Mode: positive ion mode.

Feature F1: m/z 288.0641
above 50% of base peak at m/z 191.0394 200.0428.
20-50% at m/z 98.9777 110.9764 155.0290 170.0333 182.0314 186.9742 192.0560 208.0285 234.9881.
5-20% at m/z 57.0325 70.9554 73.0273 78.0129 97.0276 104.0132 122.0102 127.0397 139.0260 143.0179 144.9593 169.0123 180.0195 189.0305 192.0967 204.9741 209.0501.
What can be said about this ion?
Small ions: 73.0273 C3H5O2+, 57.0325 C3H5O+. Ranked ion formulas (unconfirmed): C10H14N3O5S+, score 0.18. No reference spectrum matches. It comes off at 83 s.

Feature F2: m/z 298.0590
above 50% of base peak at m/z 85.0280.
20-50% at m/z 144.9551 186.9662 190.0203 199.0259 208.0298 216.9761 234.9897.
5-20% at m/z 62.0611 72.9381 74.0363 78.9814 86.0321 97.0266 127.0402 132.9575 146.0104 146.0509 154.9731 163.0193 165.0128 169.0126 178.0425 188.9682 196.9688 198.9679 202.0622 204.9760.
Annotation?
Small ions: 85.0280 C4H5O2+, 62.0611 C2H8NO+. No formula scored well. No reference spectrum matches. It comes off at 83 s.

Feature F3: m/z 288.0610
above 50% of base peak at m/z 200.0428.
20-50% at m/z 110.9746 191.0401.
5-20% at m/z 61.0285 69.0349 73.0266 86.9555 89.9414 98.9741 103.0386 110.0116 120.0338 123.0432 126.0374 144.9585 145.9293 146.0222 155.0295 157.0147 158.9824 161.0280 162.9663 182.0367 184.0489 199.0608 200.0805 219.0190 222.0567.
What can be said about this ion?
Small ions: 103.0386 C4H7O3+, 61.0285 C2H5O2+. No formula scored well. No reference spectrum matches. It comes off at 85 s.

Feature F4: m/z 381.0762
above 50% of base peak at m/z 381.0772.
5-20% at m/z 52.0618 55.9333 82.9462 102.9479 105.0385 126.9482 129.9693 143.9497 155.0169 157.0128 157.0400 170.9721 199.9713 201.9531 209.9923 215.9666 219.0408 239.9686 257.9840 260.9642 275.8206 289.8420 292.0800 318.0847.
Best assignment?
Tentative composition C15H18NaO10+. A better scan would help confirm this. It comes off at 87 s.

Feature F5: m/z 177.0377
above 50% of base peak at m/z 95.0121 [C5H3O2+ (CH6O4 lost)].
20-50% at m/z 85.0286 [C4H5O2+ (C2H4O4 lost)] 113.0228 [C5H5O3+ (CH2O2 + H2O lost)].
5-20% at m/z 45.0323 [C2H5O+] 56.9643 57.0351 67.0189 [C4H3O+] 72.9628 73.0301 79.9980 84.9931 [C3HO3+ (C3H8O3 lost)] 86.0589 87.0274 87.0449 [C4H7O2+ (C2H2O4 lost)] 96.0142 97.0074 97.0260 103.0025 [C3H3O4+ (C3H6O2 lost)] 111.0092 119.0179 126.9718 129.0169 [C5H5O4+ (CH4O2 lost)] 153.0041 155.0157.
What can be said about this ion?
C6H9O6+; most likely C6H8O6 as [M+H]+. No structure assigned. It comes off at 95 s.
Possible structures for C6H8O6 [M+H]+ (probability): Ascorbic acid, O=C1OC(C(O)CO)C(O)=C1O 0.38; 5-(1,2-dihydroxyethyl)-4-hydroxyoxolane-2,3-dione, O=C1OC(C(O)CO)C(O)C1=O 0.03; not listed 0.59

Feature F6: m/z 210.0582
above 50% of base peak at m/z 129.0183 [C5H5O4+ (CH7NO3 lost)] 139.0014 157.0126 [C6H5O5+ (2 H2O + NH3 lost)].
20-50% at m/z 68.9964 [C3HO2+] 147.0280 [C5H7O5+ (CH5NO2 lost)].
5-20% at m/z 107.0169 111.0067 [C5H3O3+ (CH9NO4 lost)] 120.0076.
below 5% at m/z 46.0364 116.0053 152.0005 175.0265.
Which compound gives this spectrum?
[M+NH4]+ of C6H8O7, probably Citric acid, O=C(O)CC(O)(CC(=O)O)C(=O)O. Class: Carboxylic acids and derivatives. It comes off at 126 s.
Possible structures for C6H8O7 [M+NH4]+ (probability): Citric acid, O=C(O)CC(O)(CC(=O)O)C(=O)O 0.81; not listed 0.19

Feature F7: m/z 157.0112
above 50% of base peak at m/z 68.9970 [C3HO2+ (C3H4O3 lost)] 111.0081 [C5H3O3+ (CH2O2 lost)].
20-50% at m/z 55.0181 [C3H3O+] 112.0114.
5-20% at m/z 55.9335 56.9406 56.9634 57.0408 58.9944 61.0651 63.0012 67.0178 [C4H3O+ (C2H2O4 lost)] 68.9432 72.9355 78.9974 83.9862 92.9908 139.0026 140.0055.
below 5% at m/z 110.8970.
Best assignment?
C6H5O5+; most likely C6H4O5 as [M+H]+. No structure assigned. A better scan would help confirm this. It comes off at 126 s.
Possible structures for C6H4O5 [M+H]+ (probability): 4-hydroxy-6-oxopyran-2-carboxylic acid, O=C(O)c1cc(O)cc(=O)o1 0.08; 2-hydroxy-6-oxopyran-4-carboxylic acid, O=C(O)c1cc(O)oc(=O)c1 0.08; 4-hydroxy-6-oxopyran-3-carboxylic acid, O=C(O)c1coc(=O)cc1O 0.05; not listed 0.79

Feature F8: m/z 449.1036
above 50% of base peak at m/z 287.0556 [C15H11O6+].
5-20% at m/z 175.0426 204.8591 213.0511 214.0555 231.0617 286.8041 288.0591.
Annotation?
The ion is C21H21O11+. A better scan would help confirm this. It comes off at 246 s.
Possible structures (probability): Cyanidin 3-Galactoside, [O-]c1cc(-c2[o+]c3cc(O)cc(O)c3cc2OC2OC(CO)C(O)C(O)C2O)ccc1O as [M+H]+ 0.27; Luteolin-7-glucoside, O=c1cc(-c2ccc(O)c(O)c2)oc2cc(OC3OC(CO)C(O)C(O)C3O)cc(O)c12 as [M+H]+ 0.04; Cyanidin 5-O-glucoside, OCC1OC(Oc2cc(O)cc3[o+]c(-c4ccc(O)c(O)c4)c(O)cc23)C(O)C(O)C1O as [M]+ 0.04; Cyanidin 7-glucoside, OCC1OC(Oc2cc(O)c3cc(O)c(-c4ccc(O)c(O)c4)[o+]c3c2)C(O)C(O)C1O as [M]+ 0.04; Kaempferol-3-O-glucoside, O=c1c(OC2OC(CO)C(O)C(O)C2O)c(-c2ccc(O)cc2)oc2cc(O)cc(O)c12 as [M+H]+ 0.03; not listed 0.58

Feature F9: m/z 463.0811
above 50% of base peak at m/z 287.0551 [C15H11O6+].
5-20% at m/z 137.0220 [C7H5O3+] 183.9725 209.8251 229.0554 276.8546 288.0592 289.0504 318.9951 [C10H7O12+] 463.0830 [C21H19O12+ (precursor)].
below 5% at m/z 213.0924 288.0974.
Annotation?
Tentative composition C21H19O12+. A better scan would help confirm this. It comes off at 263 s.
Possible structures (probability): Scutellarein-7-glucuronide, O=C(O)C1OC(Oc2cc3oc(-c4ccc(O)cc4)cc(=O)c3c(O)c2O)C(O)C(O)C1O as [M+H]+ 0.21; O=C(O)C1OC(Oc2cc3c(O)cc(O)cc3[o+]c2-c2ccc(O)c(O)c2)C(O)C(O)C1O as [M]+ 0.10; O=C(O)C1OC(Oc2cc(O)c3cc(O)c(-c4ccc(O)c(O)c4)[o+]c3c2)C(O)C(O)C1O as [M]+ 0.06; O=C(O)C1OC(Oc2cc(-c3[o+]c4cc(O)cc(O)c4cc3O)ccc2O)C(O)C(O)C1O as [M]+ 0.04; not listed 0.59

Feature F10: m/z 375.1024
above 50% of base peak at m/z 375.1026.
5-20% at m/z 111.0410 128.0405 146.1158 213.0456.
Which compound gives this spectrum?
Tentative composition C18H16N4NaO4+. A better scan would help confirm this. It comes off at 370 s.

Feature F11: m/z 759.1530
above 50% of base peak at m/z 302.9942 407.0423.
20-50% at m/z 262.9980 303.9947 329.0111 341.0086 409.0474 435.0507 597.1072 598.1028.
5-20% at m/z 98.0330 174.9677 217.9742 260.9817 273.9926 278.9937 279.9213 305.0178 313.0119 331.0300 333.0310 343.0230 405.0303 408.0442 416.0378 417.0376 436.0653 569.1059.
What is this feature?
Mass differences fit C12H20O10 to 435.0507. Ranked ion formulas (unconfirmed): C33H31N2O19+, score 0.09. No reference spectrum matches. It comes off at 372 s.

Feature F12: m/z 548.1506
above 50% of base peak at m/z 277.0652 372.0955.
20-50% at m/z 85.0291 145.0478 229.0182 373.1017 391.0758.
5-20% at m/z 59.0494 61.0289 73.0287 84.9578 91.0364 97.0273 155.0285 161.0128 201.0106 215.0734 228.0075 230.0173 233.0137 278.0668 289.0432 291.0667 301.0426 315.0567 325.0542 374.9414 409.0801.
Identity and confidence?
Small ions: 85.0291 C4H5O2+, 73.0287 C3H5O2+, 61.0289 C2H5O2+, 59.0494 C3H7O+. No formula scored well. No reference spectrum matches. It comes off at 373 s.

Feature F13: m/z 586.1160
above 50% of base peak at m/z 153.0184 [C7H5O4+].
5-20% at m/z 123.0435 [C7H7O2+] 127.0393 [C6H7O3+] 135.0405 139.0402 147.0468 [C6H11O2S+] 151.0430 [C5H11O3S+] 152.8659 153.0440 154.0292 167.0323 [C8H7O4+] 171.0283 [C7H7O5+] 231.0398 243.0660 [C14H11O4+] 264.9875 269.0641 271.0585 273.0624 [C8H17O8S+] 276.0439 306.0686 307.0568 360.0681 405.1648 423.0799 433.0876 434.0908 435.0880 [C20H19O11+] 579.1248.
What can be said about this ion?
Tentative composition C24H28NO14S+. A better scan would help confirm this. It comes off at 390 s.

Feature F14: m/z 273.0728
above 50% of base peak at m/z 123.0436 [C7H7O2+].
5-20% at m/z 119.0477 [C8H7O+] 122.9630 124.0528 148.0453 182.9939 201.0512 259.8255.
What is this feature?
Tentative composition C15H13O5+. A better scan would help confirm this. It comes off at 410 s.

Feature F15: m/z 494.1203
above 50% of base peak at m/z 347.0685 [C16H15N2O5S+].
20-50% at m/z 216.0658 245.0251 [C13H9O3S+] 365.0829 494.1261 [C21H24N3O9S+ (precursor)].
5-20% at m/z 71.0075 84.0431 [C4H6NO+] 108.0444 [C6H6NO+] 125.0030 130.0494 [C5H8NO3+] 204.0331 204.0627 216.8866 217.0287 219.0087 221.0250 228.0636 229.0693 235.0395 244.0406 246.0518 262.0565 265.0342 273.0190 348.0692 367.0822 419.0897 [C19H19N2O7S+ (C2H5NO2 lost)] 441.2406.
Which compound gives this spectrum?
C21H24N3O9S+; most likely C21H23N3O9S as [M+H]+. No structure assigned. Class: Carboxylic acids and derivatives. It comes off at 458 s.
Possible structures for C21H23N3O9S [M+H]+ (probability): CC1=C(SCC(NC(=O)CCC(N)C(=O)O)C(=O)NCC(=O)O)C(=O)c2c(O)cccc2C1=O 0.50; not listed 0.50

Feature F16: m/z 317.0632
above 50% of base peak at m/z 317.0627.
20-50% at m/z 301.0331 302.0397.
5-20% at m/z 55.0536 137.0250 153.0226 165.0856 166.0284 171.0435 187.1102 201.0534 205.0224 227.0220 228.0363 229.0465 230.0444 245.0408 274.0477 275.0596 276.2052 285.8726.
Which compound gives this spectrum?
The ion is C16H13O7+. It comes off at 618 s.

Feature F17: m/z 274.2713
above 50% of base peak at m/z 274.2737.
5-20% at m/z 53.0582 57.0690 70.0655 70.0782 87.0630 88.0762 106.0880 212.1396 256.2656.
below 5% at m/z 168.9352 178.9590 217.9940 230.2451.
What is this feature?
C16H36NO2+; most likely C16H35NO2 as [M+H]+. No structure assigned. It comes off at 723 s.

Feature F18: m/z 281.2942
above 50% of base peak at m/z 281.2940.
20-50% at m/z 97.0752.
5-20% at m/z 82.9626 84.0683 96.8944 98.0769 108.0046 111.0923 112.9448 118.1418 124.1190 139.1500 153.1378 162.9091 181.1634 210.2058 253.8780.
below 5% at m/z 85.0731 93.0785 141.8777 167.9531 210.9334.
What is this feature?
Tentative composition C18H37N2+. A better scan would help confirm this. It comes off at 948 s.

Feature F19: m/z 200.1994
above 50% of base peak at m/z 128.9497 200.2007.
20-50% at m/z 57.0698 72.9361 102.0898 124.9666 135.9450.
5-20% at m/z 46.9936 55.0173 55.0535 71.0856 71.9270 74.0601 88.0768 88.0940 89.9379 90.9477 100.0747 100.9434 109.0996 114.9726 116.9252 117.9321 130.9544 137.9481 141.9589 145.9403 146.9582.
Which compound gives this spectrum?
Tentative composition C12H26NO+. Much of the strong signal is not assigned to this ion. It comes off at 1054 s.

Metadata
Sample origin: Nepenthes x ventrata
Acquired on: Bruker Daltonics maXis series
Treatment: fed Drosophila melanogaster
Time: 72 h
Extract: polar (methanol buffer)
Method: diluted 1:10 injection, positive mode
Material: pitcher tissue
Dataset: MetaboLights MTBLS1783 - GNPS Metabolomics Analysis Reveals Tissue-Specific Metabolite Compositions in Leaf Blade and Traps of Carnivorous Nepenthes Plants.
